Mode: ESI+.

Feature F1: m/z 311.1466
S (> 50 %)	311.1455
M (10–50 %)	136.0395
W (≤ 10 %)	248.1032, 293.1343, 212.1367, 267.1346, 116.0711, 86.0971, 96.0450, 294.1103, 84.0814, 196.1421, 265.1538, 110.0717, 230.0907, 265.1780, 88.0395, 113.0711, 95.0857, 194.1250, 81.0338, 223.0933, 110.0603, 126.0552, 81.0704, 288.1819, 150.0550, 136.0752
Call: Best ion formula, uncertain: C14H24NaO6+. Another ion of the same compound would help confirm this. Retention time: 202 s.

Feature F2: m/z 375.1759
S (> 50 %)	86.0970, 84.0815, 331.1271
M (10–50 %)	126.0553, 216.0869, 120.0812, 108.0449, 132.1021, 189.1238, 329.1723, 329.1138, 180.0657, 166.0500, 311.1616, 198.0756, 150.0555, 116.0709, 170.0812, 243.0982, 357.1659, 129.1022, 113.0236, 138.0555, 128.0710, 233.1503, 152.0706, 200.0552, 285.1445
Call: Losses from the precursor: H2O to 357.1659, CH2O2 to 329.1723, CH2O2 + H2O to 311.1616. Tentative formulas, best first: C16H27N2O8+ (score 0.88, explains 95%). The first would be C16H26N2O8 as [M+H]+. If C16H27N2O8+: fragments: 357.1659 C16H25N2O7+, 329.1723 C15H25N2O6+, 311.1616 C15H23N2O5+, 285.1445 C13H21N2O5+, 243.0982 C10H15N2O5+, 233.1503 C10H21N2O4+, 216.0869 C9H14NO5+, 200.0552 C8H10NO5+, 198.0756 C9H12NO4+, 189.1238 C8H17N2O3+, 180.0657 C9H10NO3+, 170.0812 C8H12NO3+, 166.0500 C8H8NO3+, 152.0706 C8H10NO2+, 150.0555 C8H8NO2+, 138.0555 C7H8NO2+, 132.1021 C6H14NO2+, 129.1022 C6H13N2O+, 128.0710 C6H10NO2+, 126.0553 C6H8NO2+, 120.0812 C8H10N+, 116.0709 C5H10NO2+, 113.0236 C5H5O3+, 108.0449 C6H6NO+, 86.0970 C5H12N+, 84.0815 C5H10N+. Retention time: 202 s.

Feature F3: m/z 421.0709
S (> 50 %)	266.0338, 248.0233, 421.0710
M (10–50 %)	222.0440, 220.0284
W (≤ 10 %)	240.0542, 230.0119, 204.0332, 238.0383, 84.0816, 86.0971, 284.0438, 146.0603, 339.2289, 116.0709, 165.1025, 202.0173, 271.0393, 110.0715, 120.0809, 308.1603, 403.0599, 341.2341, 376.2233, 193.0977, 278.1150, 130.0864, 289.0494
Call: Tentative formulas, best first: C18H17N2O8S+ (score 0.37, explains 92%). Retention time: 205 s.

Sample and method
Organism: Mus musculus
Acquired on: Q Exactive
Study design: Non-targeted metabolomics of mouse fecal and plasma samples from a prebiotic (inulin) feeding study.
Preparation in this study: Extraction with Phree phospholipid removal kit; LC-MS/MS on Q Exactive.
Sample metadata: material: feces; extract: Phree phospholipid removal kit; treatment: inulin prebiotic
Project: Plasma and Fecal Samples
Tags: metabolomics, plasma
MassIVE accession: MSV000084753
